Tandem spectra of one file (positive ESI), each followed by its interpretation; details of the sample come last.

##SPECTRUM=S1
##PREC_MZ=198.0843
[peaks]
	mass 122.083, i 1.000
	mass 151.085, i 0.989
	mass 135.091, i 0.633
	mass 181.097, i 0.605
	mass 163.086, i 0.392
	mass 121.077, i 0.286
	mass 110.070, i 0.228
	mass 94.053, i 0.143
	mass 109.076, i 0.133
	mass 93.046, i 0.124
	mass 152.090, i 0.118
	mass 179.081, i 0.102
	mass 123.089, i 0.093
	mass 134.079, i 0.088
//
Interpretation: Composition C6H13N3NaO3+; not identified further. Another ion of the same compound would help confirm this. Much of the strong signal is not assigned to this ion. Elutes at 16 s.

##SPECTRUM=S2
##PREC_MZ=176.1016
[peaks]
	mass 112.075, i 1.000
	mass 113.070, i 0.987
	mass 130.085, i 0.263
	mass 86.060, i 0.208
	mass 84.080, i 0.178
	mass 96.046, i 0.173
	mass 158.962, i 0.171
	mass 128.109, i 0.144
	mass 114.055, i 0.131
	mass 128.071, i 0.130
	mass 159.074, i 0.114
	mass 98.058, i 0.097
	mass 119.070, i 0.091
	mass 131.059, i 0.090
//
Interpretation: Tentative composition C6H14N3O3+. Elutes at 17 s.

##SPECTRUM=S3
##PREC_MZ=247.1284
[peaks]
	mass 184.096, i 1.000, label C9H14NO3+
	mass 84.044, i 0.358, label C4H6NO+
	mass 156.102, i 0.274, label C8H14NO2+
	mass 130.049, i 0.207, label C5H8NO3+
	mass 185.101, i 0.110
	mass 118.085, i 0.103, label C5H12NO2+
	mass 182.116, i 0.102
	mass 230.104, i 0.100
	mass 200.127, i 0.096
	mass 138.091, i 0.094, label C8H12NO+
	mass 102.055, i 0.074, label C4H8NO2+
	mass 84.065, i 0.065
	mass 122.097, i 0.054, label C8H12N+
	mass 137.108, i 0.045, label C8H13N2+
//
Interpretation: Tentatively gamma-glutamylvaline, CC(C)C(NC(=O)CCC(N)C(=O)O)C(=O)O (C10H18N2O5, [M+H]+). Likely class: Carboxylic acids and derivatives. Elutes at 25 s.
Possible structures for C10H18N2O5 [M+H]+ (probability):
- gamma-glutamylvaline, CC(C)C(NC(=O)CCC(N)C(=O)O)C(=O)O, p=0.52
- 2-amino-5-[[(1S)-1-carboxybutyl]amino]-5-oxopentanoic acid, CCCC(NC(=O)CCC(N)C(=O)O)C(=O)O, p=0.04
- H-glu-val-oh, CC(C)C(NC(=O)C(N)CCC(=O)O)C(=O)O, p=0.03
- not listed, p=0.41

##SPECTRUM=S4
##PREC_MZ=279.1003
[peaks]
	mass 133.032, i 1.000, label C5H9O2S+
	mass 120.081, i 0.679, label C8H10N+
	mass 168.066, i 0.635, label C8H10NO3+
	mass 84.043, i 0.394, label C4H6NO+
	mass 214.144, i 0.370
	mass 166.086, i 0.321, label C9H12NO2+
	mass 104.052, i 0.315, label C4H10NS+
	mass 204.086, i 0.292, label C8H14NO5+
	mass 216.993, i 0.235
	mass 122.057, i 0.228
	mass 102.057, i 0.225
	mass 146.082, i 0.216, label C6H12NO3+
	mass 176.071, i 0.212, label C7H14NO2S+
	mass 130.048, i 0.209, label C5H8NO3+
//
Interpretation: Tentatively gamma-Glutamylmethionine, CSCCC(NC(=O)CCC(N)C(=O)O)C(=O)O or a related isomer (C10H18N2O5S, [M+H]+). Elutes at 26 s.
Possible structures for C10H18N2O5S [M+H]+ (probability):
- gamma-Glutamylmethionine, CSCCC(NC(=O)CCC(N)C(=O)O)C(=O)O, p=0.37
- not listed, p=0.63

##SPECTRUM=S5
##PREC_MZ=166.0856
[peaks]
	mass 103.054, i 1.000, label C8H7+
	mass 120.080, i 0.942, label C8H10N+
	mass 121.083, i 0.107
	mass 104.057, i 0.097
	mass 91.054, i 0.090, label C7H7+
	mass 93.070, i 0.053, label C7H9+
	mass 102.046, i 0.031
//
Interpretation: Tentatively Phenylalanine, NC(Cc1ccccc1)C(=O)O (C9H11NO2, [M+H]+). Elutes at 26 s.
Possible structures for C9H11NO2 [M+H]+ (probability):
- Phenylalanine, NC(Cc1ccccc1)C(=O)O, p=0.67
- not listed, p=0.33

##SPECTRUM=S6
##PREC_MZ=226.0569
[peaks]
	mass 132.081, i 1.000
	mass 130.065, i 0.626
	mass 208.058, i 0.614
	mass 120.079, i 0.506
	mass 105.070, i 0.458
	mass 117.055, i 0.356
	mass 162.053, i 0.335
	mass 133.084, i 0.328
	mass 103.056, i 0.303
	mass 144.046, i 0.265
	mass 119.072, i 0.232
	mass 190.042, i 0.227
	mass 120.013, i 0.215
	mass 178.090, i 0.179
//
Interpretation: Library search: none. No confident formula. By mass alone: 130.065 C9H8N+, 105.070 C8H9+. Often a marker: 130.065 (indole methylene); isomers are possible. Elutes at 30 s.

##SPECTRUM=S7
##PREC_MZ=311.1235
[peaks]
	mass 136.074, i 1.000, label C8H10NO+
	mass 132.081, i 0.972, label C9H10N+
	mass 165.053, i 0.721, label C9H9O3+
	mass 123.043, i 0.517, label C7H7O2+
	mass 120.078, i 0.365
	mass 266.106, i 0.295
	mass 147.044, i 0.284, label C9H7O2+
	mass 202.085, i 0.279, label C12H12NO2+
	mass 182.081, i 0.235, label C9H12NO3+
	mass 117.059, i 0.200
	mass 119.047, i 0.199
	mass 130.064, i 0.192, label C9H8N+
	mass 162.054, i 0.158, label C9H8NO2+
	mass 178.086, i 0.154, label C10H12NO2+
//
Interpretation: Tentatively Glutamyltyrosine, NC(CCC(=O)NC(Cc1ccc(O)cc1)C(=O)O)C(=O)O (C14H18N2O6, [M+H]+). Likely class: Carboxylic acids and derivatives. Elutes at 32 s.
Possible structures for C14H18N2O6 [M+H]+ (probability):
- Glutamyltyrosine, NC(CCC(=O)NC(Cc1ccc(O)cc1)C(=O)O)C(=O)O, p=0.55
- NC(=O)CCC(NC(Cc1ccc(O)cc1)C(=O)O)C(=O)O, p=0.32
- alpha-Glutamyl-Tyrosine, NC(CCC(=O)O)C(=O)NC(Cc1ccc(O)cc1)C(=O)O, p=0.04
- not listed, p=0.09

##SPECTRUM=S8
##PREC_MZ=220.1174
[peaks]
	mass 124.075, i 1.000, label C7H10NO+
	mass 130.064, i 0.505, label C9H8N+
	mass 132.049, i 0.331
	mass 158.063, i 0.310
	mass 98.024, i 0.282, label C4H4NO2+
	mass 113.059, i 0.273, label C6H9O2+
	mass 202.104, i 0.247, label C9H16NO4+
	mass 95.048, i 0.240, label C6H7O+
	mass 103.055, i 0.180, label C8H7+
	mass 176.066, i 0.180
	mass 123.067, i 0.166
	mass 142.084, i 0.155
	mass 120.078, i 0.142
	mass 137.044, i 0.133, label C4H9O5+
//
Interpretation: Ion C9H18NO5+, likely [M+H]+ of C9H17NO5; structure open. Elutes at 33 s.
Possible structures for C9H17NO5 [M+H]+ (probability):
- pantothenic acid, CC(C)(CO)C(O)C(=O)NCCC(=O)O, p=0.38
- CC(=O)NC1C(C)OC(CO)C(O)C1O, p=0.05
- not listed, p=0.57

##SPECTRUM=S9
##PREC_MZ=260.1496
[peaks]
	mass 128.070, i 1.000, label C6H10NO2+
	mass 214.143, i 0.843, label C11H20NO3+
	mass 140.070, i 0.670, label C7H10NO2+
	mass 197.129, i 0.310
	mass 84.045, i 0.245, label C4H6NO+
	mass 196.132, i 0.217, label C11H18NO2+
	mass 108.083, i 0.195
	mass 216.123, i 0.191, label C10H18NO4+
	mass 110.063, i 0.177
	mass 136.111, i 0.159, label C9H14N+
	mass 178.085, i 0.155, label C10H12NO2+
	mass 136.073, i 0.154
	mass 132.102, i 0.145, label C6H14NO2+
	mass 141.074, i 0.145
//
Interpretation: Ion C12H22NO5+, likely [M+H]+ of C12H21NO5; structure open. Elutes at 34 s.

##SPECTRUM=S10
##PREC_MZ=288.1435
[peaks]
	mass 142.086, i 1.000, label C7H12NO2+
	mass 239.138, i 0.284
	mass 269.148, i 0.164
	mass 143.089, i 0.134
	mass 156.101, i 0.124, label C8H14NO2+
	mass 137.071, i 0.086
	mass 96.082, i 0.086
	mass 242.142, i 0.084
	mass 270.149, i 0.074
	mass 223.141, i 0.065
	mass 95.064, i 0.058
	mass 155.080, i 0.053
	mass 211.146, i 0.052
	mass 240.144, i 0.048
//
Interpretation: Tentative composition C13H22NO6+. This scan alone may not settle the call. Elutes at 35 s.

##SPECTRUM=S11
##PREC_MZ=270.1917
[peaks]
	mass 211.143, i 1.000, label C11H19N2O2+
	mass 183.149, i 0.671, label C10H19N2O+
	mass 184.151, i 0.196
	mass 141.102, i 0.193, label C7H13N2O+
	mass 270.193, i 0.166, label C12H24N5O2+ precursor
	mass 98.061, i 0.153, label C5H8NO+
	mass 138.127, i 0.146, label C9H16N+
	mass 212.154, i 0.134
	mass 253.166, i 0.102, label C12H21N4O2+
	mass 166.124, i 0.096
	mass 215.079, i 0.091
	mass 130.065, i 0.077, label C9H8N+
	mass 113.106, i 0.074, label C6H13N2+
	mass 224.121, i 0.074
//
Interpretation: Tentatively cyclo(L-Leu-Arg), CC(C)CC1NC(=O)C(CCCNC(=N)N)NC1=O or a related isomer (C12H23N5O2, [M+H]+). Likely class: Carboxylic acids and derivatives. Elutes at 44 s.
Possible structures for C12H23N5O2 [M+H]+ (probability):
- cyclo(L-Leu-Arg), CC(C)CC1NC(=O)C(CCCNC(=N)N)NC1=O, p=0.43
- CCC(C)C1NC(=O)C(CCCNC(=N)N)NC1=O (in silico), p=0.06
- not listed, p=0.51

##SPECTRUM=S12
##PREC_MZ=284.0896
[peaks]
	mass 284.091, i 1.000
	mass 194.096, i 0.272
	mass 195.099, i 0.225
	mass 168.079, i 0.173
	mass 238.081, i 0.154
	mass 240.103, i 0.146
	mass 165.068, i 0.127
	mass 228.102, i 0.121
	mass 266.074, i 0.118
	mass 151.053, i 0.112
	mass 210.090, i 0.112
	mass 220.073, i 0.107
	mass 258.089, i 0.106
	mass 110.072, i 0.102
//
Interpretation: Tentative composition C16H14NO4+. Elutes at 45 s.

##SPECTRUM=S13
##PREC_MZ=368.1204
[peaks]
	mass 252.073, i 1.000
	mass 162.076, i 0.521
	mass 234.063, i 0.281
	mass 188.057, i 0.231, label C8H6N5O+
	mass 192.053, i 0.193
	mass 136.059, i 0.187, label C4H10NO4+
	mass 207.071, i 0.118, label C5H11N4O5+
	mass 253.075, i 0.114
	mass 148.061, i 0.110, label C6H6N5+
	mass 189.060, i 0.106
	mass 206.064, i 0.103, label C7H12NO6+
	mass 178.131, i 0.094
	mass 163.081, i 0.071
	mass 130.068, i 0.065
//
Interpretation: Ion C14H18N5O7+, likely [M+H]+ of C14H17N5O7; structure open. Likely class: Purine nucleosides. Elutes at 46 s.
Possible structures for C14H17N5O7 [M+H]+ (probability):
- O=C(O)CC(Nc1ncnc2c1ncn2C1CC(O)C(CO)O1)C(=O)O (in silico), p=0.23
- not listed, p=0.77

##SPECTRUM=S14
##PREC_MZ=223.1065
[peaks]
	mass 120.079, i 1.000, label C8H10N+
	mass 103.052, i 0.317, label C8H7+
	mass 121.084, i 0.115
	mass 221.128, i 0.105
	mass 161.064, i 0.101
	mass 178.978, i 0.096
	mass 177.097, i 0.094
	mass 183.071, i 0.071
	mass 96.042, i 0.070
	mass 107.061, i 0.070
	mass 92.066, i 0.070
	mass 123.092, i 0.070, label C7H11N2+
	mass 116.965, i 0.068
	mass 121.061, i 0.068, label C3H9N2O3+
//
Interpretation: Ion C11H15N2O3+, likely [M+H]+ of C11H14N2O3; structure open. Likely class: Carboxylic acids and derivatives. Elutes at 46 s.

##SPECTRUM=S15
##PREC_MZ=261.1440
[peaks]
	mass 198.112, i 1.000, label C10H16NO3+
	mass 84.043, i 0.851, label C4H6NO+
	mass 130.048, i 0.762, label C5H8NO3+
	mass 86.096, i 0.645, label C5H12N+
	mass 170.118, i 0.510, label C9H16NO2+
	mass 244.118, i 0.247, label C11H18NO5+
	mass 132.102, i 0.170, label C6H14NO2+
	mass 87.099, i 0.130
	mass 199.113, i 0.124
	mass 142.051, i 0.113
	mass 102.054, i 0.083, label C4H8NO2+
	mass 171.123, i 0.074
	mass 152.106, i 0.068, label C9H14NO+
	mass 172.077, i 0.067
//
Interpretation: Likely gamma-Glutamylleucine, CC(C)CC(NC(=O)CCC(N)C(=O)O)C(=O)O or a close isomer (C11H20N2O5, [M+H]+). Likely class: Carboxylic acids and derivatives. Elutes at 50 s.
Possible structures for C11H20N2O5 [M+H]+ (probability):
- gamma-Glutamylleucine, CC(C)CC(NC(=O)CCC(N)C(=O)O)C(=O)O, p=0.46
- gamma-Glu-Ile, CCC(C)C(NC(=O)CCC(N)C(=O)O)C(=O)O, p=0.05
- CC(C)CC(NC(CCC(N)=O)C(=O)O)C(=O)O, p=0.04
- Glu-Leu, CC(C)CC(NC(=O)C(N)CCC(=O)O)C(=O)O, p=0.03
- not listed, p=0.42

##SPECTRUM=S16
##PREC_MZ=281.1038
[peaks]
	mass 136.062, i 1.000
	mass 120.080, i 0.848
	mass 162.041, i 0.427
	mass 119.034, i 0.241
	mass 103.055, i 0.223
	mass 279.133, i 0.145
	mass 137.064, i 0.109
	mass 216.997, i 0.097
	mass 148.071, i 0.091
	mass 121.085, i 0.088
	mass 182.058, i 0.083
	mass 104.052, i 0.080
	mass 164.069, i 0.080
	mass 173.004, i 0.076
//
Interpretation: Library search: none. No confident formula. By mass alone: 120.080 C8H10N+, 103.055 C8H7+. Often a marker: 120.080 (phenylalanine immonium); isomers are possible. Elutes at 55 s.

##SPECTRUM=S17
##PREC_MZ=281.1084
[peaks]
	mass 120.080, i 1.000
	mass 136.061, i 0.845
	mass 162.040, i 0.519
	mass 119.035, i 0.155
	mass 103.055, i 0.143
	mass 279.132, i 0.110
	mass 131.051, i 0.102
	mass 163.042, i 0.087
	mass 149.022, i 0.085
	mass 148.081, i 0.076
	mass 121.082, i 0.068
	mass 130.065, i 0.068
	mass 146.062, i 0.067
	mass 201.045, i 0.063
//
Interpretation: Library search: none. No confident formula. By mass alone: 130.065 C9H8N+, 120.080 C8H10N+. Often a marker: 120.080 (phenylalanine immonium); isomers are possible. Elutes at 55 s.

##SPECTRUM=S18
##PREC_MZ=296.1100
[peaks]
	mass 120.080, i 1.000, label C8H10N+
	mass 166.087, i 0.315, label C9H12NO2+
	mass 102.057, i 0.114
	mass 121.083, i 0.089
	mass 186.091, i 0.082, label C12H12NO+
	mass 231.110, i 0.079
	mass 204.097, i 0.070
	mass 140.109, i 0.068
	mass 182.128, i 0.065
	mass 145.094, i 0.064
	mass 250.132, i 0.061
	mass 117.055, i 0.060, label C5H9O3+
	mass 192.002, i 0.053
	mass 223.111, i 0.053
//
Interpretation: Tentative composition C14H18NO6+. This scan alone may not settle the call. Elutes at 57 s.

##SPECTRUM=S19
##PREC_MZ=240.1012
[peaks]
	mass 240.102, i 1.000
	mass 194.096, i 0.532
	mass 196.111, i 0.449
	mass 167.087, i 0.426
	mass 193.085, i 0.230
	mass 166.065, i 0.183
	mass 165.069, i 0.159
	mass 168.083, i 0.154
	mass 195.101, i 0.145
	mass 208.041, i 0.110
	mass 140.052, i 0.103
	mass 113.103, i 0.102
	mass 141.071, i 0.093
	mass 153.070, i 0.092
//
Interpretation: Tentative composition C15H14NO2+. Elutes at 68 s.

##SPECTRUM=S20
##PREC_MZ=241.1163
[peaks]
	mass 134.095, i 1.000, label C9H12N+
	mass 196.112, i 0.239
	mass 194.096, i 0.161
	mass 135.095, i 0.108
	mass 167.085, i 0.087
	mass 106.063, i 0.085, label C7H8N+
	mass 168.081, i 0.076
	mass 193.089, i 0.069
	mass 197.127, i 0.064, label C10H17N2O2+
	mass 166.067, i 0.063
	mass 84.082, i 0.053
	mass 132.080, i 0.048, label C9H10N+
	mass 165.065, i 0.046, label C8H9N2O2+
	mass 141.068, i 0.040
//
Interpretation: Tentative composition C11H17N2O4+. This scan alone may not settle the call. Elutes at 74 s.

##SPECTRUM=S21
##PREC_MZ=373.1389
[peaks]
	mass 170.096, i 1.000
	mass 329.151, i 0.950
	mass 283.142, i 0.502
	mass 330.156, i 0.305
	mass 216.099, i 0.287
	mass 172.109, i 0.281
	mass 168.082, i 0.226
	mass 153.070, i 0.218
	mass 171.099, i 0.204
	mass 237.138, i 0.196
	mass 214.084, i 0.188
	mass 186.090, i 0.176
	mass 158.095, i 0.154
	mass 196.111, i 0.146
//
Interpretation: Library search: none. Formula candidates: C19H21N2O6+, score 0.52. If right, neutral C19H20N2O6, [M+H]+. Under C19H21N2O6+: assigned ions: 329.151 C18H21N2O4+, 283.142 C17H19N2O2+, 237.138 C16H17N2+, 216.099 C13H14NO2+, 214.084 C13H12NO2+, 196.111 C14H14N+, 186.090 C12H12NO+, 170.096 C12H12N+, 158.095 C11H12N+, 153.070 C12H9+. Precursor loses CO2 to 329.151. Elutes at 78 s.

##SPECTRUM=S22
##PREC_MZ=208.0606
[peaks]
	mass 162.054, i 1.000, label C9H8NO2+
	mass 134.059, i 0.351, label C8H8NO+
	mass 144.043, i 0.263, label C9H6NO+
	mass 163.056, i 0.263
	mass 116.049, i 0.172, label C8H6N+
	mass 135.062, i 0.150
	mass 96.042, i 0.121
	mass 124.090, i 0.081
	mass 84.963, i 0.078
	mass 185.070, i 0.078
	mass 89.045, i 0.073
	mass 107.075, i 0.070
	mass 117.037, i 0.069
	mass 131.035, i 0.069
//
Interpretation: Tentative composition C10H10NO4+. Another ion of the same compound would help confirm this. Elutes at 79 s.

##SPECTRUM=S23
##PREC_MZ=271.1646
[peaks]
	mass 271.166, i 1.000, label C13H23N2O4+ precursor
	mass 134.095, i 0.614, label C9H12N+
	mass 178.087, i 0.511, label C10H12NO2+
	mass 160.074, i 0.243, label C10H10NO+
	mass 136.074, i 0.236, label C8H10NO+
	mass 108.080, i 0.198, label C7H10N+
	mass 161.106, i 0.149, label C10H13N2+
	mass 205.096, i 0.149, label C11H13N2O2+
	mass 84.084, i 0.107
	mass 174.086, i 0.103
	mass 215.074, i 0.100
	mass 202.875, i 0.099
	mass 115.057, i 0.094
	mass 166.121, i 0.081, label C10H16NO+
//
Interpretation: Ion C13H23N2O4+, likely [M+H]+ of C13H22N2O4; structure open. This scan alone may not settle the call. Elutes at 99 s.

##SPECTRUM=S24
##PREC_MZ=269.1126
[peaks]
	mass 178.085, i 1.000, label C10H12NO2+
	mass 134.095, i 0.972, label C9H12N+
	mass 205.097, i 0.517, label C11H13N2O2+
	mass 160.077, i 0.144
	mass 135.098, i 0.124
	mass 179.087, i 0.116
	mass 117.070, i 0.113, label C9H9+
	mass 162.090, i 0.101, label C10H12NO+
	mass 206.098, i 0.090
	mass 161.107, i 0.087, label C10H13N2+
	mass 118.064, i 0.076, label C8H8N+
	mass 105.067, i 0.072
	mass 167.014, i 0.060
	mass 136.077, i 0.058
//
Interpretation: Ion C12H17N2O5+, likely [M+H]+ of C12H16N2O5; structure open. Likely class: Carboxylic acids and derivatives. Elutes at 103 s.
Possible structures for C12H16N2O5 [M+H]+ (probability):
- NC(CCCCn1c(C=O)ccc1C(=O)O)C(=O)O (in silico), p=0.19
- not listed, p=0.81

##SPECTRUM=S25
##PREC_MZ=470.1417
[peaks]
	mass 295.093, i 1.000
	mass 176.056, i 0.129
	mass 296.087, i 0.127
	mass 313.101, i 0.097
	mass 264.276, i 0.073
	mass 341.102, i 0.065
	mass 322.134, i 0.060
	mass 268.009, i 0.058
	mass 250.174, i 0.057
	mass 178.065, i 0.053, label C13H8N+
	mass 120.083, i 0.052
	mass 149.063, i 0.050
	mass 262.075, i 0.049, label C7H12N5O6+
	mass 231.112, i 0.047, label C13H15N2O2+
//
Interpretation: Ion C20H20N7O7+, likely [M+H]+ of C20H19N7O7; structure open. Likely class: Carboxylic acids and derivatives. Elutes at 103 s.
Possible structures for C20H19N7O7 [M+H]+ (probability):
- N=c1nc(O)c2nc(CN(C=O)c3ccc(C(=O)NC(CCC(=O)O)C(=O)O)cc3)cnc2[nH]1, p=0.40
- CC(=O)N(C(=O)c1ccc(NCc2cnc3nc(N)[nH]c(=O)c3n2)cc1)C(CC(=O)O)C(=O)O, p=0.03
- not listed, p=0.57

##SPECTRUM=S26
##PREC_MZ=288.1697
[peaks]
	mass 156.080, i 1.000, label C11H10N+
	mass 183.091, i 0.840, label C12H11N2+
	mass 168.082, i 0.287
	mass 229.095, i 0.248, label C13H13N2O2+
	mass 184.095, i 0.169
	mass 129.070, i 0.147, label C10H9+
	mass 157.082, i 0.102
	mass 169.078, i 0.091
	mass 230.103, i 0.065
	mass 167.072, i 0.059
	mass 164.034, i 0.058
	mass 181.084, i 0.055
	mass 170.059, i 0.053, label C11H8NO+
	mass 183.125, i 0.052
//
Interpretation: Tentative composition C16H22N3O2+. Elutes at 119 s.

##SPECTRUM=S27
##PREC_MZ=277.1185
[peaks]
	mass 120.080, i 1.000, label C8H10N+
	mass 186.091, i 0.178, label C12H12NO+
	mass 231.110, i 0.148, label C13H15N2O2+
	mass 121.086, i 0.124
	mass 103.055, i 0.104
	mass 175.099, i 0.078
	mass 119.070, i 0.076, label C5H11O3+
	mass 202.072, i 0.074
	mass 216.084, i 0.071
	mass 84.045, i 0.068, label C4H6NO+
	mass 222.127, i 0.062
	mass 215.081, i 0.059, label C12H11N2O2+
	mass 162.092, i 0.056
	mass 163.114, i 0.054
//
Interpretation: Tentative composition C14H17N2O4+. Likely class: Carboxylic acids and derivatives. Elutes at 125 s.

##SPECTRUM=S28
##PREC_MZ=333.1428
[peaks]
	mass 188.071, i 1.000, label C11H10NO2+
	mass 146.059, i 0.769, label C9H8NO+
	mass 149.059, i 0.509, label C9H9O2+
	mass 225.101, i 0.220, label C14H13N2O+
	mass 105.034, i 0.182, label C7H5O+
	mass 132.080, i 0.170, label C9H10N+
	mass 144.081, i 0.157
	mass 198.991, i 0.137
	mass 130.065, i 0.122, label C9H8N+
	mass 145.088, i 0.109
	mass 184.061, i 0.109
	mass 159.091, i 0.108, label C10H11N2+
	mass 331.215, i 0.108
	mass 167.098, i 0.105
//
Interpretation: Ion C17H21N2O5+, likely [M+H]+ of C17H20N2O5; structure open. Likely class: Carboxylic acids and derivatives. This scan alone may not settle the call. Elutes at 129 s.
Possible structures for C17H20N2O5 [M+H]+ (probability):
- O=C(O)CCCCC(=O)NC(Cc1c[nH]c2ccccc12)C(=O)O (in silico), p=0.12
- CC(CCC(=O)NC(Cc1c[nH]c2ccccc12)C(=O)O)C(=O)O, p=0.09
- CC(CCC(=O)O)C(=O)NC(Cc1c[nH]c2ccccc12)C(=O)O, p=0.08
- CCOC(=O)CCC(=O)NC(Cc1c[nH]c2ccccc12)C(=O)O, p=0.06
- not listed, p=0.65

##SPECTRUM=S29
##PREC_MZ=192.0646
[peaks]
	mass 146.061, i 1.000, label C9H8NO+
	mass 128.049, i 0.469, label C9H6N+
	mass 107.048, i 0.287, label C7H7O+
	mass 129.052, i 0.137
	mass 135.044, i 0.110, label C8H7O2+
	mass 154.940, i 0.097
	mass 118.060, i 0.085
	mass 91.054, i 0.085, label C7H7+ benzyl/tropylium
	mass 147.058, i 0.075
	mass 176.981, i 0.061
	mass 98.094, i 0.059
	mass 84.083, i 0.055
	mass 136.084, i 0.055
	mass 146.116, i 0.050
//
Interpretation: [M+H]+ of C10H9NO3, probably (2-oxo-2,3-dihydro-1H-indol-3-yl)acetic acid, O=C(O)CC1C(O)=Nc2ccccc21. Likely class: Indoles and derivatives. This scan alone may not settle the call. Elutes at 136 s.
Possible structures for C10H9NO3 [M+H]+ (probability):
- (2-oxo-2,3-dihydro-1H-indol-3-yl)acetic acid, O=C(O)CC1C(O)=Nc2ccccc21, p=0.82
- not listed, p=0.18

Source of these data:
Organism or sample type: Mus musculus
Instrument: impact
Run details: method: C18 RP-UHPLC, Bruker Maxis Impact, positive ESI; material: caecum tissue; health: healthy; extract: methanol-water (1:1)
Data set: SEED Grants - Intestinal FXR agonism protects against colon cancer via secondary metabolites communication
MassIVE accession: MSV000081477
